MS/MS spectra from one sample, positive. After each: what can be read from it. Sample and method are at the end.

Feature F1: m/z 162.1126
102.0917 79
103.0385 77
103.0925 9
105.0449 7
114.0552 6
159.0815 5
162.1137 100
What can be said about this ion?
Losses from the precursor: C3H9N to 103.0385, C2H4O2 to 102.0917. Small ions: 103.0385 C4H7O3+. Ranked ion formulas (unconfirmed): C7H16NO3+ (72% of fragment height). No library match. Observed at 16 s.

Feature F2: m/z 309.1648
111.0427 9 C6H7O2+
127.0413 9
128.0715 52 C6H10NO2+
130.0844 34 C6H12NO2+
148.0799 10
164.1077 22 C10H14NO+
168.0998 9 C9H14NO2+
176.1053 9 C11H14NO+
178.0975 21
180.1034 30
193.1393 10
194.1108 18
207.1129 17 C11H15N2O2+
210.1087 14
212.1296 44
216.1241 9 C10H18NO4+ (C2H7NO3 lost)
225.1218 100 C11H17N2O3+ (CH8O4 lost)
226.0144 12
226.1241 15
228.1235 17 C11H18NO4+ (CH7NO3 lost)
230.1332 11
238.1078 11 C12H16NO4+ (H9NO3 lost)
246.1366 14
251.1187 14
255.1352 16 C12H19N2O4+ (3 H2O lost)
273.1422 34 C12H21N2O5+ (2 H2O lost)
274.0347 17
274.1287 30 C12H20NO6+ (H2O + NH3 lost)
What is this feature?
[M+H]+ of C12H24N2O7; best candidate, uncertain: fructosyl-lysine, NC(CCCCNCC(=O)C(O)C(O)C(O)CO)C(=O)O. Observed at 14 s.
Candidates for C12H24N2O7 [M+H]+, with the chance of each: fructosyl-lysine, NC(CCCCNCC(=O)C(O)C(O)C(O)CO)C(=O)O (58%) | NC(CCCCNCC1(O)OCC(O)C(O)C1O)C(=O)O (9%) | e-Fructoselysine, NC(CCCCNCC1(O)OC(CO)C(O)C1O)C(=O)O (6%) | other (27%)

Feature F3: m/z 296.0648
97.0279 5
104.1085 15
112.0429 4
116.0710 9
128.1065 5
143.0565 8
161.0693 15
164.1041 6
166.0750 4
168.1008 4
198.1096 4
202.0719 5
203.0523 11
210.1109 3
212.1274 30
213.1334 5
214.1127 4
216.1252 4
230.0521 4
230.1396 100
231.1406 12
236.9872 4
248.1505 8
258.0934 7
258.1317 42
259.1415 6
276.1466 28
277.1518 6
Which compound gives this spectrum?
Best ion formula, uncertain: C8H20KNO6P+. A better scan would help confirm this. Much of the strong signal is not assigned to this ion. Observed at 18 s.

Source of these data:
Source given for the study: animalia
Acquired on: maXis
Preparation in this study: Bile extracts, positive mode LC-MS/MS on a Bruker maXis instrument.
Method: positive mode LC-MS/MS, maXis
Material: bile
Title: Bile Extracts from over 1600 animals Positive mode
Keywords: Bile Acids, Animals, Bile Salts
